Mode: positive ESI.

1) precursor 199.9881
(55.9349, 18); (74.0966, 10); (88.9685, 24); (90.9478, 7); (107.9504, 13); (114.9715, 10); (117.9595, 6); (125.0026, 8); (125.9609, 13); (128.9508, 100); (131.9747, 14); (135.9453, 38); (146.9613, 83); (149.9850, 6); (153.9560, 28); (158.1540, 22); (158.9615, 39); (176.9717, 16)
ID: Reads as inorganic or metal-containing ion. Elutes at 348 s.

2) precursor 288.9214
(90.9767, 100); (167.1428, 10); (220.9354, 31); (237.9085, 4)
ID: Reads as inorganic or metal-containing ion. Elutes at 348 s.

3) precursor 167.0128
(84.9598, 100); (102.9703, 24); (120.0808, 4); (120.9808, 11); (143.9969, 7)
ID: Reads as inorganic or metal-containing ion. Elutes at 349 s.

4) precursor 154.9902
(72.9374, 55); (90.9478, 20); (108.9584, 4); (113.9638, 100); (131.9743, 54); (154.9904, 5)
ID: Reads as inorganic or metal-containing ion. Elutes at 349 s.

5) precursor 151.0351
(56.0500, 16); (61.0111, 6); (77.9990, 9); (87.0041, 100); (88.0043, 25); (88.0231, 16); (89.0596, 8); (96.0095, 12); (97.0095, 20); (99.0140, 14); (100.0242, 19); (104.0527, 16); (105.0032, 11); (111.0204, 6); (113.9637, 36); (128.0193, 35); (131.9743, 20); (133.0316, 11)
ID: Reads as magnesium adduct ion (MgC5H7N2O2+). Elutes at 350 s.

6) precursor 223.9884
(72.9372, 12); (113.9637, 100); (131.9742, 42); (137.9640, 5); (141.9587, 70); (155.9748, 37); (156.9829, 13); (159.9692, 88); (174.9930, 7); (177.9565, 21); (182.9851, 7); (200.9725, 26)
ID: Reads as inorganic or metal-containing ion. Elutes at 351 s.

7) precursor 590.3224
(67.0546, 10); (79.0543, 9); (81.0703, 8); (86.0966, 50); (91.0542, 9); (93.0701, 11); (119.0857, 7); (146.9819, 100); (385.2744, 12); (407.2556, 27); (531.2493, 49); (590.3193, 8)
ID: A weak lead: LPC 22:6, C30H50NO7P, [M+Na]+. Elutes at 358 s.
Annotated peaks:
- 67.0546 = C5H7+
- 79.0543 = C6H7+
- 81.0703 = C6H9+
- 86.0966 = C5H12N+
- 91.0542 = C7H7+
- 93.0701 = C7H9+
- 119.0857 = C9H11+
- 146.9819 = C2H5NaO4P+
- 385.2744 = C25H37O3+
- 531.2493 = C27H41NaO7P+ (loss of C3H9N)
- 590.3193 = precursor

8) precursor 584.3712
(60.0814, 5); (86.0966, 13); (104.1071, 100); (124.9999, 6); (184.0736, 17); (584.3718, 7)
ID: Ion formula probably C31H55NO7P+. Likely class: Glycerophospholipids. Elutes at 358 s.
Annotated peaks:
- 60.0814 = C3H10N+
- 86.0966 = C5H12N+
- 104.1071 = C5H14NO+
- 124.9999 = C2H6O4P+
- 184.0736 = C5H15NO4P+
- 584.3718 = precursor

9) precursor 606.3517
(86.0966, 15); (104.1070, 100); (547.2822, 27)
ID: A weak lead: LPC 23:5, C31H54NO7P, [M+Na]+. Elutes at 359 s.
Annotated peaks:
- 86.0966 = C5H12N+
- 104.1070 = C5H14NO+
- 547.2822 = C28H45NaO7P+ (loss of C3H9N)

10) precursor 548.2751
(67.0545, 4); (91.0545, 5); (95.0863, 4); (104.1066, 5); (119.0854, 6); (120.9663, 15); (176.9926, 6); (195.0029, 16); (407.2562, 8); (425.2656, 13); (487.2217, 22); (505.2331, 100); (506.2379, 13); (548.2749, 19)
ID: Probably LPE 22:6, C27H44NO7P, as [M+Na]+. Elutes at 359 s.
Annotated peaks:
- 67.0545 = C5H7+
- 91.0545 = C7H7+
- 95.0863 = C7H11+
- 104.1066 = C5H14NO+
- 119.0854 = C9H11+
- 176.9926 = C3H7NaO5P+
- 195.0029 = C3H9NaO6P+
- 487.2217 = C25H37NaO6P+ (loss of C2H7NO)
- 505.2331 = C25H39NaO7P+ (loss of C2H5N)
- 548.2749 = precursor

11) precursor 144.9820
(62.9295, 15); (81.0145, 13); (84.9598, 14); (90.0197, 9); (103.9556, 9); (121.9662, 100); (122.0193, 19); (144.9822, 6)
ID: Reads as inorganic or metal-containing ion. Elutes at 361 s.

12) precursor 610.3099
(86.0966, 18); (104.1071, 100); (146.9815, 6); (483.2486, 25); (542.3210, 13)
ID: Fragments with one fitting formula: 104.1071 C5H14NO+, 86.0966 C5H12N+. Often a marker: 104.1071 (choline), 86.0966 (leucine or isoleucine immonium); isomers are possible. No formula scored well. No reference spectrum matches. Elutes at 361 s.

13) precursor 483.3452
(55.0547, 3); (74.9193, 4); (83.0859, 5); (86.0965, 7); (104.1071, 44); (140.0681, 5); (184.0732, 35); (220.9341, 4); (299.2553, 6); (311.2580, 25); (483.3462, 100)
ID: Fragments with one fitting formula: 104.1071 C5H14NO+, 86.0965 C5H12N+, 83.0859 C6H11+, 55.0547 C4H7+. Often a marker: 104.1071 (choline); isomers are possible. No formula scored well. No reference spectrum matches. Elutes at 364 s.

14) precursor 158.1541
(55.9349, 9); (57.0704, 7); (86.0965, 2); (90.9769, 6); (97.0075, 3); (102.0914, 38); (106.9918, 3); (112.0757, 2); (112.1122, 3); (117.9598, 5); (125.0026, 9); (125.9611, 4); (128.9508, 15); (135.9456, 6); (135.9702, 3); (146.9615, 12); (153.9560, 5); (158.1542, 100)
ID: C9H20NO+; most likely C9H19NO as [M+H]+. No structure assigned. Elutes at 365 s.

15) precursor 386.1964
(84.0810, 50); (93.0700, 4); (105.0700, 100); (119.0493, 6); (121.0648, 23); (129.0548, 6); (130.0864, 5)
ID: Ion formula probably C22H28NO5+. Elutes at 365 s.
Annotated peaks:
- 93.0700 = C7H9+
- 105.0700 = C8H9+
- 119.0493 = C8H7O+
- 121.0648 = C8H9O+
- 129.0548 = C6H9O3+
